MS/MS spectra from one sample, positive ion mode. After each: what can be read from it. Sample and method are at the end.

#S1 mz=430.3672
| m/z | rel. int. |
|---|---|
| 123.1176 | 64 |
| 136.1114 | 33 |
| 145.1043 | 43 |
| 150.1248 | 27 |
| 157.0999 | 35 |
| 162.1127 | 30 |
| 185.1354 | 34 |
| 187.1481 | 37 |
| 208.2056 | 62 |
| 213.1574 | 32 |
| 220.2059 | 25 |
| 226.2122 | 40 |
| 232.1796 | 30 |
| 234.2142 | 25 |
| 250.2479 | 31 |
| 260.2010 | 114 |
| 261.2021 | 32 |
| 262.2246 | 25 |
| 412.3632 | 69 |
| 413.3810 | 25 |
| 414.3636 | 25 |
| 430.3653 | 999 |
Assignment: Ion formula probably C28H48NO2+. Retention 4.8 min.

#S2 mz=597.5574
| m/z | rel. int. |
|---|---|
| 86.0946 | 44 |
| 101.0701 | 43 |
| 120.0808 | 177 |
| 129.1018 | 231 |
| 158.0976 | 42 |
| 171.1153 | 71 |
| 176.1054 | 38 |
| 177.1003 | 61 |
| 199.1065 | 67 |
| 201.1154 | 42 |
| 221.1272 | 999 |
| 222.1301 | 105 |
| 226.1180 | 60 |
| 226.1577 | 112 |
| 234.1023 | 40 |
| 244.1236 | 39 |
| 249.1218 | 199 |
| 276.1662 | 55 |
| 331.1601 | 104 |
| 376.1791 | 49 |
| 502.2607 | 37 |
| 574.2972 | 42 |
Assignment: By mass alone: 120.0808 C8H10N+. Tentative formulas, best first: C36H73N2O4+ (65% of fragment height). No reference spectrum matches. Retention 4.1 min.

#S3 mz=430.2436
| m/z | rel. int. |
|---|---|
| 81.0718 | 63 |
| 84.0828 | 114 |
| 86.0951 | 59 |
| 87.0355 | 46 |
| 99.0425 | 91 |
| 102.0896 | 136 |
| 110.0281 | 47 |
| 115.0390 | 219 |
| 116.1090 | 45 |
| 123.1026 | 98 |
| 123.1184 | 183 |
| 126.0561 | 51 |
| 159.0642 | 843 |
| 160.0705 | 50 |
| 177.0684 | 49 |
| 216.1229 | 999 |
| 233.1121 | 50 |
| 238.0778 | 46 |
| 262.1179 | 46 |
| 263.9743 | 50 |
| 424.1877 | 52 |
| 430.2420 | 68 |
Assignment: Ion formula probably C21H36NO8+. This scan alone may not settle the call. Retention 3.7 min.
Peak assignments: 430.2420 C21H36NO8+ (precursor); 216.1229 C10H18NO4+; 177.0684 C14H9+; 159.0642 C7H11O4+; 115.0390 C5H7O3+; 86.0951 C5H12N+
Structure candidates for C21H35NO8 [M+H]+, most likely first: 0.27 COC(=O)CCC(=O)OCCN1C(C)(C)CC(OC(=O)CCC(=O)OC)CC1(C)C; 0.03 CC1(C)CC(OC(=O)CCCC(=O)O)CC(C)(C)N1CCOC(=O)CCCC(=O)O (in silico); 0.70 not listed

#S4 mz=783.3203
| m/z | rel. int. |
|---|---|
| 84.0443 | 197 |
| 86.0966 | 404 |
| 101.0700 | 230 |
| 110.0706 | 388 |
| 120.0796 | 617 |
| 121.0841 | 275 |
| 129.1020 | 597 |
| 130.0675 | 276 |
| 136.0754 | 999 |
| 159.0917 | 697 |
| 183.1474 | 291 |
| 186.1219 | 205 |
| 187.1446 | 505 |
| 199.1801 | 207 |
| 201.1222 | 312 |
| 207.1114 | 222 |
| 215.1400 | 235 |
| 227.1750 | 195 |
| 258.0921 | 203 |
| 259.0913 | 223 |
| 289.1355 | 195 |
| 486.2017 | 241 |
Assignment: By mass alone: 136.0754 C8H10NO+, 129.1020 C6H13N2O+, 120.0796 C8H10N+, 101.0700 C4H9N2O+, 86.0966 C5H12N+, 84.0443 C4H6NO+. No confident formula. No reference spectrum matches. Retention 5.4 min.

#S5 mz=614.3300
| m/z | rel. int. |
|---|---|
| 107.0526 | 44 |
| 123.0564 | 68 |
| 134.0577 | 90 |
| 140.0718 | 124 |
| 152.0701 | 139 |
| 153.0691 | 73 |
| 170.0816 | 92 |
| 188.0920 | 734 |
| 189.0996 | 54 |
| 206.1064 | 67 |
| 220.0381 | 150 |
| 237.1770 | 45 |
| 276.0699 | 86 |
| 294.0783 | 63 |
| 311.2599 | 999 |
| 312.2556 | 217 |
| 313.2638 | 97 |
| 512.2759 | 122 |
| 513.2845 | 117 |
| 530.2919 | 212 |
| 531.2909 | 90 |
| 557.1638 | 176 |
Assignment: Ion formula probably C27H53NO12P+. Retention 6.0 min.
Peak assignments: 531.2909 C23H48O11P+; 513.2845 C26H44NO7P+•; 512.2759 C26H43NO7P+; 311.2599 C22H33N+•; 276.0699 C10H14NO8+; 188.0920 C8H14NO4+; 153.0691 C12H9+; 152.0701 C8H10NO2+
Structure candidates for C27H52NO12P [M+H]+, most likely first: 0.09 CCCCCCC=CCCCCCCCC(=O)OCC(O)COP(=O)(O)OCCNCC1(O)OCC(O)C(O)C1O (in silico); 0.04 CCCCCCC=CCCCCCCCC(=O)OC(CO)COP(=O)(O)OCCNCC1(O)OCC(O)C(O)C1O (in silico); 0.87 not listed

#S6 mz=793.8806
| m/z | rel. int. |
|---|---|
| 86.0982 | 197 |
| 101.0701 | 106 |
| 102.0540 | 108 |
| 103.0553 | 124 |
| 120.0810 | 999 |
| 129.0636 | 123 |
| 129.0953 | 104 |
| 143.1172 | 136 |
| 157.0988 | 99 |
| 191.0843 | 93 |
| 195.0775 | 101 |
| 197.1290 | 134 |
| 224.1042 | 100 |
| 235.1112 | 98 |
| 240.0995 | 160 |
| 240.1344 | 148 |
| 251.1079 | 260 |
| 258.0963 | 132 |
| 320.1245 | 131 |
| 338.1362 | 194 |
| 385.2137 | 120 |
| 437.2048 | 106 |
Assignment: By mass alone: 120.0810 C8H10N+, 102.0540 C4H8NO2+, 101.0701 C4H9N2O+. No confident formula. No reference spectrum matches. Retention 5.2 min.

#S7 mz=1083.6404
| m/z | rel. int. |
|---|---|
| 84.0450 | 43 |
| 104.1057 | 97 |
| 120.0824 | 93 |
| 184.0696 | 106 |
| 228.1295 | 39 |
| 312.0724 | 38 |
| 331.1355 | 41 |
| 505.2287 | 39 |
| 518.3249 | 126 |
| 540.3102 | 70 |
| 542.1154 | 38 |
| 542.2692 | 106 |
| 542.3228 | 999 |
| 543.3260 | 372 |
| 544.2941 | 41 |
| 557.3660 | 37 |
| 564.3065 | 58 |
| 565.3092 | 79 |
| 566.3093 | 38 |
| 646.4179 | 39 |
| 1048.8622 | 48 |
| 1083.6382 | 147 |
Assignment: Ion formula probably C56H97N2O14P2+. Some main peaks are unassigned, so the spectrum may be mixed. Retention 6.2 min.

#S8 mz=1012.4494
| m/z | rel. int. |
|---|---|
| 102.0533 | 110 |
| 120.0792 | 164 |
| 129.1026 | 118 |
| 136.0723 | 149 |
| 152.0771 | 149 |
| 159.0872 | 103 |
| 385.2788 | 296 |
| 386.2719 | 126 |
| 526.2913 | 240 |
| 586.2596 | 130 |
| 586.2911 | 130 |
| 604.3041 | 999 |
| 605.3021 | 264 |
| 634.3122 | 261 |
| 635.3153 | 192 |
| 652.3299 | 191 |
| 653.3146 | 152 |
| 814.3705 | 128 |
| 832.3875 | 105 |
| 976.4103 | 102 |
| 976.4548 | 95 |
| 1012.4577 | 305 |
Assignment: Precursor loses C6H12O6 to 832.3875. By mass alone: 129.1026 C6H13N2O+. No confident formula. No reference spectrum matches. Retention 6.0 min.

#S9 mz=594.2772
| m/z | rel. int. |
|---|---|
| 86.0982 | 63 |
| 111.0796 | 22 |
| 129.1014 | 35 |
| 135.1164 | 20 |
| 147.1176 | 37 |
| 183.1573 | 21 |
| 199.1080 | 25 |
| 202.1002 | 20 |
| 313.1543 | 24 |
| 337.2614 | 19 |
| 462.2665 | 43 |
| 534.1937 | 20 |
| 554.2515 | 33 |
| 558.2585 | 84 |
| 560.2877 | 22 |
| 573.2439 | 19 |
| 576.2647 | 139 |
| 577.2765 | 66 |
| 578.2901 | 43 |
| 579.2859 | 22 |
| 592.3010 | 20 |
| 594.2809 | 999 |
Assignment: Precursor loses H2O to 576.2647, H2S to 560.2877. By mass alone: 135.1164 C10H15+. No confident formula. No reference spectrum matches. Retention 4.9 min.

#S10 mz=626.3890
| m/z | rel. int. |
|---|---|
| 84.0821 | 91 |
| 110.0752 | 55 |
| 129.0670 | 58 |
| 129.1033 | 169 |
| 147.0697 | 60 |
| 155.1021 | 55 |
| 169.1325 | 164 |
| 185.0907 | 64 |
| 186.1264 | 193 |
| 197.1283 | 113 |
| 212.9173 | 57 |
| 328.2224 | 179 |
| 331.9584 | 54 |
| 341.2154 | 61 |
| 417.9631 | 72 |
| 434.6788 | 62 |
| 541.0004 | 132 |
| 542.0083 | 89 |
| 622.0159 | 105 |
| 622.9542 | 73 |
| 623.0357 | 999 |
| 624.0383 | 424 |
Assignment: Ion formula probably C29H52N7O8+. This scan alone may not settle the call. Some main peaks are unassigned, so the spectrum may be mixed. Retention 3.3 min.

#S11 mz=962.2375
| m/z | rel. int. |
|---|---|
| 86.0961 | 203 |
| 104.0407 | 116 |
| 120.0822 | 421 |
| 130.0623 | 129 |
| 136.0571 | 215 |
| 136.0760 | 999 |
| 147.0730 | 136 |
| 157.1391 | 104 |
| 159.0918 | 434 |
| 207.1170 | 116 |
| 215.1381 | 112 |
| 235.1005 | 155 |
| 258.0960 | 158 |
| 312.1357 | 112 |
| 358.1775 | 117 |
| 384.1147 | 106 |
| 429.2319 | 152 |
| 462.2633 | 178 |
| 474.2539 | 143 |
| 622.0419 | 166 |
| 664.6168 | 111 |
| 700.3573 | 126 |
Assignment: By mass alone: 136.0760 C8H10NO+, 86.0961 C5H12N+. No confident formula. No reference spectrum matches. Retention 5.4 min.

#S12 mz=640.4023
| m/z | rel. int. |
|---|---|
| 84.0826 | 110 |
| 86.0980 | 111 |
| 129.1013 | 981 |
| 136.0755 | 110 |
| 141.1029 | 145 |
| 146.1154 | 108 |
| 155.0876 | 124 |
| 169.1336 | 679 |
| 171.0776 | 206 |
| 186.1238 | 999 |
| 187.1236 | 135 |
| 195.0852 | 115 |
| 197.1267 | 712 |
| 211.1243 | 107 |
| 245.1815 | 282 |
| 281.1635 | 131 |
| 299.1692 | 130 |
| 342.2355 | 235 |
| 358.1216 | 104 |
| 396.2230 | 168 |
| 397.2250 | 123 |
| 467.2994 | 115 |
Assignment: Likely formula C30H53N7O8 ([M+H]+, ion C30H54N7O8+). Class: Polypeptides. Retention 3.7 min.
Peak assignments: 396.2230 C18H30N5O5+; 281.1635 C18H21N2O+; 197.1267 C10H17N2O2+; 195.0852 C7H15O6+; 186.1238 C8H16N3O2+; 171.0776 C10H9N3+•; 169.1336 C9H17N2O+; 136.0755 C8H10NO+; 129.1013 C6H13N2O+

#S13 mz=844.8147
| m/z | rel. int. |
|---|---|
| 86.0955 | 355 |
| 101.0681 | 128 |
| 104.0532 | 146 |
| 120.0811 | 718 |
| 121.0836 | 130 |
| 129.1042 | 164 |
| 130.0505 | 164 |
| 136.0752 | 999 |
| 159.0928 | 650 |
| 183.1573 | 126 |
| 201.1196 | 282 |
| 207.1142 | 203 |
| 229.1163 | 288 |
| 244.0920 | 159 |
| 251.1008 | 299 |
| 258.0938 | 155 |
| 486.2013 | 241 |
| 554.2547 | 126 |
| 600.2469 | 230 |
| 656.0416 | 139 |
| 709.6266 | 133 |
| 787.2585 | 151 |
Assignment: By mass alone: 120.0811 C8H10N+, 86.0955 C5H12N+. No confident formula. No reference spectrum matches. Retention 5.4 min.

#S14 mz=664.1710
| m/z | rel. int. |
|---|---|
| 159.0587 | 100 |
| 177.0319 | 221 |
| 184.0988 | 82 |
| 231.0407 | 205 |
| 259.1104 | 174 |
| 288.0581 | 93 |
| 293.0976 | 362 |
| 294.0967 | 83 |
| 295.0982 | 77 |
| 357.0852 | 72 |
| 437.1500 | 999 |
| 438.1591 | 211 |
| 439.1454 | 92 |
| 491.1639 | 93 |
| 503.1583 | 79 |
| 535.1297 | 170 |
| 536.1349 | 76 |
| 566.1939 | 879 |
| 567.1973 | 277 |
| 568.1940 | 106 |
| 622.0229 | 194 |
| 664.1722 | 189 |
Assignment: Precursor loses H3PO4 to 566.1939, C5H7NO3 to 535.1297. No confident formula. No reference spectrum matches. Retention 2.4 min.

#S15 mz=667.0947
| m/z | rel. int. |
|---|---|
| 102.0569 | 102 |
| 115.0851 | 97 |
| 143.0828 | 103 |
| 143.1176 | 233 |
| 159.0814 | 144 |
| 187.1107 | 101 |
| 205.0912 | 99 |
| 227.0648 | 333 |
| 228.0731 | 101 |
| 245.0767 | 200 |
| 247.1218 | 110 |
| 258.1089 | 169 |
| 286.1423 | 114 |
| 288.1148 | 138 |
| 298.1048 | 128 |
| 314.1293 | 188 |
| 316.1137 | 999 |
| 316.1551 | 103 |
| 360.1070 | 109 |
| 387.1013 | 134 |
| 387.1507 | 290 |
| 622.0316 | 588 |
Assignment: By mass alone: 143.1176 C7H15N2O+, 115.0851 C5H11N2O+. No confident formula. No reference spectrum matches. Retention 3.3 min.

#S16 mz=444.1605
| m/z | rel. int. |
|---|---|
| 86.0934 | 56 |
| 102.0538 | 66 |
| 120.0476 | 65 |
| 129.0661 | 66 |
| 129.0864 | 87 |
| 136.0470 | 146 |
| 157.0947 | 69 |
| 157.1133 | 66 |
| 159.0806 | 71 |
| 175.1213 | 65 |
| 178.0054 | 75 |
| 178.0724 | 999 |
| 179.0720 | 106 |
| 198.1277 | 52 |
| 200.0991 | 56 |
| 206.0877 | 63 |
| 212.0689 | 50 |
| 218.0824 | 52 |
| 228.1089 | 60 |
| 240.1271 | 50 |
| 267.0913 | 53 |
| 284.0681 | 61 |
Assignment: Ion formula probably C19H22N7O6+. Class: Carboxylic acids and derivatives. Retention 2.9 min.
Peak assignments: 228.1089 C8H14N5O3+; 212.0689 C13H10NO2+; 206.0877 C5H12N5O4+; 198.1277 C14H16N+; 179.0720 C13H9N+•; 178.0724 C7H8N5O+; 175.1213 C11H15N2+; 159.0806 C11H11O+; 129.0661 C5H9N2O2+; 102.0538 C4H8NO2+
Structure candidates for C19H21N7O6 [M+H]+, most likely first: 0.50 Dihydrofolic acid, Nc1nc(=O)c2c([nH]1)NCC(CNc1ccc(C(=O)NC(CCC(=O)O)C(=O)O)cc1)=N2; 0.04 N=C1N=C(O)C2=NC(CNc3ccc(C(=O)NC(CCC(=O)O)C(=O)O)cc3)CNC2=N1; 0.46 not listed

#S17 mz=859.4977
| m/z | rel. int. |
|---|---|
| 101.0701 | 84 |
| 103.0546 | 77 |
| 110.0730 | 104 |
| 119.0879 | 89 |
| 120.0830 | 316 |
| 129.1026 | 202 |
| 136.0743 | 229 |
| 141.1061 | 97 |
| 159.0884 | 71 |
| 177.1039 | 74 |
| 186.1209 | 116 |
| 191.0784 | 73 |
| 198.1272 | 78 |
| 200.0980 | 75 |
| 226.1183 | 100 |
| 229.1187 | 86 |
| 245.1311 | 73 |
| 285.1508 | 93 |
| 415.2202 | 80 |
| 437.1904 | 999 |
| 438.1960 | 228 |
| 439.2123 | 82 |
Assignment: By mass alone: 129.1026 C6H13N2O+, 103.0546 C8H7+, 101.0701 C4H9N2O+. No confident formula. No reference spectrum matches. Retention 6.0 min.

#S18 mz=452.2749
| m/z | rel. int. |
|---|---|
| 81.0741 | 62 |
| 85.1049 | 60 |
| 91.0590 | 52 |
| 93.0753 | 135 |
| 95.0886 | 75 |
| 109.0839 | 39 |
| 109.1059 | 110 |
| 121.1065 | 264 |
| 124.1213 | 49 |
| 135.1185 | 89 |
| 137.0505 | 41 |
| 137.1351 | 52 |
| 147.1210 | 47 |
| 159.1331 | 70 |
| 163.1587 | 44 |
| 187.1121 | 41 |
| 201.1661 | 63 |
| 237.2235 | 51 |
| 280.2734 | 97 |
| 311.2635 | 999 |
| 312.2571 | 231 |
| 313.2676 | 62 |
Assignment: Ion formula probably C21H43NO7P+. Retention 6.1 min.

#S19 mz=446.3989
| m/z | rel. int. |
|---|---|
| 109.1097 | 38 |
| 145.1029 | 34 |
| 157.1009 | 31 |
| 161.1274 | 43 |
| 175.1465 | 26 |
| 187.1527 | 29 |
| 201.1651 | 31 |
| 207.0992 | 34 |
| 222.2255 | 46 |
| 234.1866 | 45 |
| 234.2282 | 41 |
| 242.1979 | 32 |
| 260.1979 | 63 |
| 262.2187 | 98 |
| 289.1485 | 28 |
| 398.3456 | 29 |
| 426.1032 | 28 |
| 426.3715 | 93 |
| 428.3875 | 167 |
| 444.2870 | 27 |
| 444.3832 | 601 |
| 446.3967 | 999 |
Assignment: Composition C29H52NO2+; not identified further. Retention 5.1 min.

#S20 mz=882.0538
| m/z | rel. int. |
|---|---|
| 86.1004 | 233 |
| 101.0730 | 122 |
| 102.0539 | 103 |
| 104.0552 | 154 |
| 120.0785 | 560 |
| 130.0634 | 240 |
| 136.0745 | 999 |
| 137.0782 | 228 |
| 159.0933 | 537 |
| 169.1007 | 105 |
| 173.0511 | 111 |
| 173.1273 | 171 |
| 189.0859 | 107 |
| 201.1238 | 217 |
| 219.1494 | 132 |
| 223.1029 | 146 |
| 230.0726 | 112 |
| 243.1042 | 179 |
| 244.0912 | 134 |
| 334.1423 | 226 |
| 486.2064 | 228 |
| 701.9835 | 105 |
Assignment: By mass alone: 169.1007 C13H13+, 102.0539 C4H8NO2+. No confident formula. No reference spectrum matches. Retention 5.5 min.

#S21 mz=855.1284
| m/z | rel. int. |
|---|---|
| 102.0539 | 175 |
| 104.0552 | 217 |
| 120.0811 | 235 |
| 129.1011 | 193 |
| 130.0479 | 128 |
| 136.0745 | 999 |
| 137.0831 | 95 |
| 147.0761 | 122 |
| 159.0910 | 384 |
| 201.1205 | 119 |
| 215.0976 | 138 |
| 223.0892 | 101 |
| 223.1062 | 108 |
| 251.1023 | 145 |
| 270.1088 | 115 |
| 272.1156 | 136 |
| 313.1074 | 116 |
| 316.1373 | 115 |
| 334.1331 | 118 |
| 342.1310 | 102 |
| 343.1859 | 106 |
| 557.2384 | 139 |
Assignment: By mass alone: 159.0910 C10H11N2+, 120.0811 C8H10N+, 102.0539 C4H8NO2+. No confident formula. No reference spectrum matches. Retention 5.4 min.

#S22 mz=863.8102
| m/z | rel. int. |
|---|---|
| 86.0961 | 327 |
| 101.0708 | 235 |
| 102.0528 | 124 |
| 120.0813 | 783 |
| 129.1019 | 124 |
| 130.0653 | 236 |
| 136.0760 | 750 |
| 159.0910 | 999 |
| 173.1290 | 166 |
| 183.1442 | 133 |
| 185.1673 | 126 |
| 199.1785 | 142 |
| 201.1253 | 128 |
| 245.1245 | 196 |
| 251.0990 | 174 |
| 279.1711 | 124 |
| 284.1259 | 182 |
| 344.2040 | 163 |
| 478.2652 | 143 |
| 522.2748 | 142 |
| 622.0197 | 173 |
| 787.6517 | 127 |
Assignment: By mass alone: 159.0910 C10H11N2+, 136.0760 C8H10NO+, 130.0653 C9H8N+, 101.0708 C4H9N2O+, 86.0961 C5H12N+. No confident formula. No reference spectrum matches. Retention 5.4 min.

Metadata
Organism: Mus musculus
MS platform: maXis
Background: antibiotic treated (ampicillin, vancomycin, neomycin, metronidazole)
Treatment: gavage of Tyrosocholic acid
Health: healthy
Material: liver
Method: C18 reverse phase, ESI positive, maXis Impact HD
Extract: methanol-water (7:3)
Project: Antibiotic Mice All Tissue
MassIVE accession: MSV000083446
